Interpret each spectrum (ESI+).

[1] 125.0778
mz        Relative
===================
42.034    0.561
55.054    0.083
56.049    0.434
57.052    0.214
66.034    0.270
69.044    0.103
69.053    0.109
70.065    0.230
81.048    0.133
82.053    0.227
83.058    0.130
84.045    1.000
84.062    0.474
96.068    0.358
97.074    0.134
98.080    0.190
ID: Low-mass fragments fit 56.049 C3H6N+. No confident formula. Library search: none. RT = 1970 s

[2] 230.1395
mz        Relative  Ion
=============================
57.070    0.062     C4H9+
70.065    0.026     C4H8N+
82.065    0.045     C5H8N+
107.060   0.220     C6H7N2+
112.041   0.060
116.069   0.055
124.087   0.156     C6H10N3+
148.083   0.073
149.086   0.049
156.052   0.039
162.101   0.056     C9H12N3+ (loss of C3H4N2)
182.077   0.021
184.094   0.053
190.108   0.078     C9H12N5+ (loss of C3H4)
212.239   0.012
216.173   0.013
230.139   1.000     C12H16N5+ (precursor)
ID: Composition C12H16N5+; not identified further. Likely class: Diazines. This scan alone may not settle the call. Confidence 0.92. RT = 1973 s

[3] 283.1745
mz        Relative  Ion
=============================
45.034    1.000     C2H5O+
73.040    0.042
81.070    0.078     C6H9+
89.058    0.257
111.078   0.047
160.066   0.142
175.082   0.069
177.113   0.045     C8H17O4+
ID: [M+H]+ of C12H26O7, probably Hexaethylene glycol, OCCOCCOCCOCCOCCOCCO. Likely class: Organooxygen compounds. Confidence 0.85. RT = 1978 s.
Ranked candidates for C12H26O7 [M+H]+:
Hexaethylene glycol, OCCOCCOCCOCCOCCOCCO, p=0.85
none of these, p=0.15

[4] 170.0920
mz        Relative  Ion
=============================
81.044    0.040     C4H5N2+ (loss of C3H7NO2)
82.065    0.051     C5H8N+ (loss of C2H4N2O2)
83.060    0.181     C4H7N2+ (loss of C3H5NO2)
96.068    0.120
97.077    0.082     C5H9N2+ (loss of C2H3NO2)
109.076   0.238     C6H9N2+ (loss of CH3NO2)
124.087   1.000     C6H10N3+ (loss of CH2O2)
ID: [M+H]+ of C7H11N3O2, probably 1-Methyl-L-histidine, Cn1cnc(CC(N)C(=O)O)c1. Likely class: Carboxylic acids and derivatives. Confidence 0.88. RT = 1986 s.
Ranked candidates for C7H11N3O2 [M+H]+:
1-Methyl-L-histidine, Cn1cnc(CC(N)C(=O)O)c1, p=0.88
none of these, p=0.12

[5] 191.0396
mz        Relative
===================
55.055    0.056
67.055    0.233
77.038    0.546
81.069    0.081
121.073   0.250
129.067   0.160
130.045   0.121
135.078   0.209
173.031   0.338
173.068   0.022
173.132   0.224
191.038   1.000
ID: Low-mass fragments fit 67.055 C5H7+, 55.055 C4H7+. No confident formula. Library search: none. RT = 1992 s

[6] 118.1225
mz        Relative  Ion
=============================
44.050    0.164     C2H6N+ (loss of C4H10O)
45.034    0.104     C2H5O+ (loss of C4H11N)
58.066    0.935     C3H8N+ (loss of C3H8O)
59.073    1.000
72.081    0.126     C4H10N+ (loss of C2H6O)
74.097    0.049     C4H12N+ (loss of C2H4O)
100.112   0.082     C6H14N+ (loss of H2O)
118.122   0.067     C6H16NO+ (precursor)
ID: [M+H]+ of C6H15NO, probably N,N-Diethylethanolamine, CCN(CC)CCO. Likely class: Organonitrogen compounds. Confidence 0.80. RT = 1997 s.
Ranked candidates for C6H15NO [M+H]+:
N,N-Diethylethanolamine, CCN(CC)CCO, p=0.80
none of these, p=0.20

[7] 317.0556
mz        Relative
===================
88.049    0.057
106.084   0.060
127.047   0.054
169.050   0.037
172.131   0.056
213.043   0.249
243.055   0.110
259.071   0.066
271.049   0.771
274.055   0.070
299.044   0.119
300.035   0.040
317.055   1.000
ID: Losses from the precursor: H2O to 299.044, CH2O2 to 271.049, C2H2O3 to 243.055. No confident formula. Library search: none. RT = 1999 s

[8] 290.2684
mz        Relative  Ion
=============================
41.040    0.216     C3H5+
43.054    0.253     C3H7+
44.048    0.058
56.049    0.058     C3H6N+
57.070    0.188     C4H9+
58.066    0.069     C3H8N+
60.043    0.038     C2H6NO+
71.085    0.097     C5H11+
74.060    0.184     C3H8NO+
85.102    0.134     C6H13+
87.974    0.068
97.066    0.044     C6H9O+
100.111   0.041
118.087   0.094     C5H12NO2+
169.049   0.079
173.092   0.043
203.100   0.043
217.080   0.036
242.247   0.787     C15H32NO+ (loss of CH4O2)
272.257   0.099     C16H34NO2+ (loss of H2O)
290.267   1.000     C16H36NO3+ (precursor)
ID: Likely formula C16H35NO3 ([M+H]+, ion C16H36NO3+). Likely class: Organonitrogen compounds. Confidence 0.82. RT = 2001 s.
Ranked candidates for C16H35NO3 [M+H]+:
N,N-bis(2-hydroxyethyl)dodecan-1-amine oxide, CCCCCCCCCCCC[N+]([O-])(CCO)CCO, p=0.28
none of these, p=0.72

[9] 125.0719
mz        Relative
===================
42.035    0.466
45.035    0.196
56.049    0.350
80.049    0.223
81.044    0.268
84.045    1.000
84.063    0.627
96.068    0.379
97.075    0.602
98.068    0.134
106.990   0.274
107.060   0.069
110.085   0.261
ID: Low-mass fragments fit 107.060 C6H7N2+, 84.045 C4H6NO+, 80.049 C5H6N+, 56.049 C3H6N+. Often a marker: 84.045 (glutamate or glutamine fragment); isomers are possible. No confident formula. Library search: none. RT = 2003 s

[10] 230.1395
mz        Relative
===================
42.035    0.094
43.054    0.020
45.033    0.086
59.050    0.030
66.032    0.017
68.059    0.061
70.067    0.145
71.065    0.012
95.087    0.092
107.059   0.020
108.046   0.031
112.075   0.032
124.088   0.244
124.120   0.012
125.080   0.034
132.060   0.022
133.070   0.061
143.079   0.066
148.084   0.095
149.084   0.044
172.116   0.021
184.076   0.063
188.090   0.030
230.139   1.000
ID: Composition C12H16N5+; not identified further. This scan alone may not settle the call. RT = 2010 s

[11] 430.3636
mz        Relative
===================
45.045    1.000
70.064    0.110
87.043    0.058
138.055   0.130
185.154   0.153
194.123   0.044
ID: Low-mass fragments fit 87.043 C4H7O2+. Formula candidates: C23H48N3O4+ (score 0.45, explains 64%). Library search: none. RT = 2013 s

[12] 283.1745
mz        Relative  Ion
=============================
45.034    1.000     C2H5O+
86.094    0.045
89.060    0.767     C4H9O2+
133.087   0.123     C6H13O3+
136.124   0.044
265.115   0.099
266.113   0.065
ID: Tentatively Hexaethylene glycol, OCCOCCOCCOCCOCCOCCO (C12H26O7, [M+H]+). Confidence 0.68. RT = 2017 s.
Ranked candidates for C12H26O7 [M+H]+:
Hexaethylene glycol, OCCOCCOCCOCCOCCOCCO, p=0.68
none of these, p=0.32

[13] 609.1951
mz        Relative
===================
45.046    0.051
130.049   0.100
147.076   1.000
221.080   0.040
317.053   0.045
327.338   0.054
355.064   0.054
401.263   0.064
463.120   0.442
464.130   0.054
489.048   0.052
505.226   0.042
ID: Low-mass fragments fit 147.076 C5H11N2O3+, 130.049 C5H8NO3+. No confident formula. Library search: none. RT = 2019 s

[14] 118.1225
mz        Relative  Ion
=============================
44.050    0.274     C2H6N+ (loss of C4H10O)
45.034    0.075     C2H5O+ (loss of C4H11N)
46.066    0.042     C2H8N+ (loss of C4H8O)
58.066    0.921     C3H8N+ (loss of C3H8O)
59.073    1.000
72.081    0.147     C4H10N+ (loss of C2H6O)
74.097    0.146     C4H12N+ (loss of C2H4O)
100.112   0.120     C6H14N+ (loss of H2O)
118.121   0.054
ID: [M+H]+ of C6H15NO, probably N,N-Diethylethanolamine, CCN(CC)CCO. Likely class: Organonitrogen compounds. Confidence 0.80. RT = 2031 s.
Ranked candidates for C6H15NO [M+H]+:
N,N-Diethylethanolamine, CCN(CC)CCO, p=0.80
none of these, p=0.20

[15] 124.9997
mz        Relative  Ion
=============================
41.039    0.062
42.035    0.210
43.037    0.056
45.034    0.611     C2H5O+ (loss of HPO3)
80.973    0.287     H2O3P+ (loss of C2H4O)
81.045    0.068
84.044    0.152
98.984    1.000     H4O4P+ (loss of C2H2)
124.999   0.184     C2H6O4P+ (precursor)
ID: Tentative composition C2H6O4P+. The call may need more than this one scan. Confidence 0.83. RT = 2039 s.
Ranked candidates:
O=P1(O)OCCO1 as [M+H]+, p=0.28
2-Hydroxyethyl phosphate, O=P(O)(O)OCCO as [M+H-H2O]+, p=0.06
none of these, p=0.66

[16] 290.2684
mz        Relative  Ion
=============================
43.017    0.035     C2H3O+
44.050    0.064     C2H6N+
56.051    0.084
57.070    0.208     C4H9+
57.078    0.121
58.064    0.044     C3H8N+
60.043    0.046
74.059    0.085     C3H8NO+
88.075    0.198     C4H10NO+
88.087    0.150
104.070   0.071     C4H10NO2+
122.081   0.109     C4H12NO3+
124.083   0.057
159.005   0.046
187.857   0.113
198.147   0.044
228.231   0.111     C14H30NO+ (loss of C2H6O2)
242.247   0.853     C15H32NO+ (loss of CH4O2)
249.158   0.050
272.162   0.046
272.265   0.041
290.268   1.000     C16H36NO3+ (precursor)
ID: Tentatively N,N-bis(2-hydroxyethyl)dodecan-1-amine oxide, CCCCCCCCCCCC[N+]([O-])(CCO)CCO or a related isomer (C16H35NO3, [M+H]+). Confidence 0.63. RT = 2040 s.
Ranked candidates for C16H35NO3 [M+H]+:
N,N-bis(2-hydroxyethyl)dodecan-1-amine oxide, CCCCCCCCCCCC[N+]([O-])(CCO)CCO, p=0.63
none of these, p=0.37

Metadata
Source: Homo sapiens
Mass spectrometer: 6545 Q-TOF LC/MS
Dose: 15 uL injection
Project: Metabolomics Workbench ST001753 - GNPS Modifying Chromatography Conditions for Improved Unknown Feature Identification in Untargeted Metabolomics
Tags: GNPS
